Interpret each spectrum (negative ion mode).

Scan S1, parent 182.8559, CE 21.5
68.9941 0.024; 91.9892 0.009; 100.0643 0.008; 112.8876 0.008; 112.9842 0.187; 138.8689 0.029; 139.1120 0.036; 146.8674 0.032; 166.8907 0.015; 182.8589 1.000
Likely inorganic or metal-containing ion. (p = 0.80) The spectrum may be mixed. Eluted at 1784 s.

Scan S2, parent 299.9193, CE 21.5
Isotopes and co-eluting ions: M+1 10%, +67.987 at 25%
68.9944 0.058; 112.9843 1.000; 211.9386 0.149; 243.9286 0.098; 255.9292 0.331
Likely inorganic or metal-containing ion. (p = 0.80). Eluted at 1784 s.

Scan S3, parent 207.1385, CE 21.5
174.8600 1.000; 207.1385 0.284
Likely inorganic or metal-containing ion. (p = 0.80) The spectrum may be mixed. Eluted at 1786 s.

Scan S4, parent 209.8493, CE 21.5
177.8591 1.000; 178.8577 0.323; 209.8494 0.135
Likely inorganic or metal-containing ion. (p = 0.80). Eluted at 1782 s.

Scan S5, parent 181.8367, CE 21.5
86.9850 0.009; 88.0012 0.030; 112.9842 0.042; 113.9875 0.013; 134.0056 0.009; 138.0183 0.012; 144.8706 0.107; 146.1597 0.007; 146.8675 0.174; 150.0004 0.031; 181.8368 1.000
Likely inorganic or metal-containing ion. (p = 0.80). Eluted at 1784 s.

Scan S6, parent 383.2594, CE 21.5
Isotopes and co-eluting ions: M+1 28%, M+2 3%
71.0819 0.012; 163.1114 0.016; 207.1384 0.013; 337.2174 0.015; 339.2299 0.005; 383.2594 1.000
Best ion formula, uncertain: C25H35O3-. Eluted at 1779 s.

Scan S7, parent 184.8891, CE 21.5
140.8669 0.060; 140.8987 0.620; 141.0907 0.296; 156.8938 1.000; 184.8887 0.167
Precursor loses CO to 156.8938, CO2 to 140.8987. The spectrum may be mixed. Eluted at 1776 s.

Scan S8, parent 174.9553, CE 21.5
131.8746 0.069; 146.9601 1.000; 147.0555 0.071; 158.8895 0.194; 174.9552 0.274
Likely inorganic or metal-containing ion. (p = 0.80) The spectrum may be mixed. Eluted at 1778 s.

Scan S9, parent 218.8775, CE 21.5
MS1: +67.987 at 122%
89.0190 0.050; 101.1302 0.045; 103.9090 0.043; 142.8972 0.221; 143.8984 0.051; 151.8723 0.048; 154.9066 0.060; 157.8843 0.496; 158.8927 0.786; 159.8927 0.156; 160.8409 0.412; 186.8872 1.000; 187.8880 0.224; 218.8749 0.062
Likely inorganic or metal-containing ion. (p = 0.80). Eluted at 1776 s.

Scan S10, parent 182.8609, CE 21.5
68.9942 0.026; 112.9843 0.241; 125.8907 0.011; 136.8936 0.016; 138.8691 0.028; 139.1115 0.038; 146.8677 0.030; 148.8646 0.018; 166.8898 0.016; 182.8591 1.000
Likely inorganic or metal-containing ion. (p = 0.80) The spectrum may be mixed. Eluted at 1781 s.

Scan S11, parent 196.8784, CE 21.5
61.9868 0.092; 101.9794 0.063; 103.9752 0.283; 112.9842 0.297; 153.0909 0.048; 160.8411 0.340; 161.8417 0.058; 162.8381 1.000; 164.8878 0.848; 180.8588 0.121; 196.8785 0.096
Likely inorganic or metal-containing ion. (p = 0.80). Eluted at 1781 s.

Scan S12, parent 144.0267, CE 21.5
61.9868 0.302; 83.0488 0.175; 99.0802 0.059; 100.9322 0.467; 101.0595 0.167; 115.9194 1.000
Likely inorganic or metal-containing ion. (p = 0.80). Eluted at 1776 s.

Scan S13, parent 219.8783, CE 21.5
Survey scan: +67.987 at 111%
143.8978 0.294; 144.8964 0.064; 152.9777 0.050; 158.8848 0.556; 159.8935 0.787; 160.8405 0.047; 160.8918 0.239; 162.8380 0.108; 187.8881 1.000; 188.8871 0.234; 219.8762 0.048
Likely inorganic or metal-containing ion. (p = 0.80). Eluted at 1777 s.

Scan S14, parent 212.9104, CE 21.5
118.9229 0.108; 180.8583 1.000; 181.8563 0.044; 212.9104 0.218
Likely inorganic or metal-containing ion. (p = 0.80) The spectrum may be mixed. Eluted at 1777 s.

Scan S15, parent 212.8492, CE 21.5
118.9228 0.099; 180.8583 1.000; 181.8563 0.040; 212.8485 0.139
Likely inorganic or metal-containing ion. (p = 0.80). Eluted at 1784 s.

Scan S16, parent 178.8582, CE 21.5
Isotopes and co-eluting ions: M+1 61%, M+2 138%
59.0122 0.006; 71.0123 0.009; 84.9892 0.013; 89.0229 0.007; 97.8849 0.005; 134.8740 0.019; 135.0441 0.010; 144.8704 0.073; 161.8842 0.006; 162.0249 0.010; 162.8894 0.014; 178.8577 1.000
Likely inorganic or metal-containing ion. A better scan would help confirm this. (p = 0.78). Eluted at 1777 s.

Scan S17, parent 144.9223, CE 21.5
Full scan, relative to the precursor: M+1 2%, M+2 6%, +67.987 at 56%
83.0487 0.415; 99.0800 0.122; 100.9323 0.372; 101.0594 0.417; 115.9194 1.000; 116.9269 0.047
Likely inorganic or metal-containing ion. (p = 0.80). Eluted at 1779 s.

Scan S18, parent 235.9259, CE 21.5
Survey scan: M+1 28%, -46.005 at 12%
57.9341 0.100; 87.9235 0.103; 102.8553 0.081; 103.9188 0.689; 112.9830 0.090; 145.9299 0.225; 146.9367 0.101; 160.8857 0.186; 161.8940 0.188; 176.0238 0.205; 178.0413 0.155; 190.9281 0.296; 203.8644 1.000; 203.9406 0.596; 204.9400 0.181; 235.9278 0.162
Likely inorganic or metal-containing ion. (p = 0.80). Eluted at 1786 s.

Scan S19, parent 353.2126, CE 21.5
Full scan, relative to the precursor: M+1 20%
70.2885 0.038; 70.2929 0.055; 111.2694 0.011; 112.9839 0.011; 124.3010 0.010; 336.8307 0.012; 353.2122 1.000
Best ion formula, uncertain: C23H29O3-. A better scan would help confirm this. Eluted at 1786 s.

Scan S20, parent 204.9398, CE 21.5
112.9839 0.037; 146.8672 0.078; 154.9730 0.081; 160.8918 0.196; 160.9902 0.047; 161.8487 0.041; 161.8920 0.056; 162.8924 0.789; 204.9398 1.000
Likely inorganic or metal-containing ion. (p = 0.80). Eluted at 1780 s.

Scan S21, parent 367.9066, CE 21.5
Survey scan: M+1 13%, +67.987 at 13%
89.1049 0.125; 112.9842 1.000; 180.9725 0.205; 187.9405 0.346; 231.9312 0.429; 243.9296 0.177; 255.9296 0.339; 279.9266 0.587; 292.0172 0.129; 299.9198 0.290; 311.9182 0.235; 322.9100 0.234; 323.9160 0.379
Likely inorganic or metal-containing ion. (p = 0.80). Eluted at 1782 s.

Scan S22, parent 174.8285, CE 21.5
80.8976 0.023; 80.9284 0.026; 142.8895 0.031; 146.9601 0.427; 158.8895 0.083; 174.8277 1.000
Likely inorganic or metal-containing ion. A better scan would help confirm this. (p = 0.78) The spectrum may be mixed. Eluted at 1785 s.

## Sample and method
Sample origin: Solanum lycopersicum
MS platform: Thermo Q Exactive Plus Orbitrap
Study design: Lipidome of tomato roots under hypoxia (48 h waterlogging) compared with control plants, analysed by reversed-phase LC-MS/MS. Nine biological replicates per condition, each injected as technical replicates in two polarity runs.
Treatment: control (no waterlogging)
Method: C30 reversed phase, negative mode
Extract: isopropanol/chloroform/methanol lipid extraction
Strain: Moneymaker
Material: roots
Data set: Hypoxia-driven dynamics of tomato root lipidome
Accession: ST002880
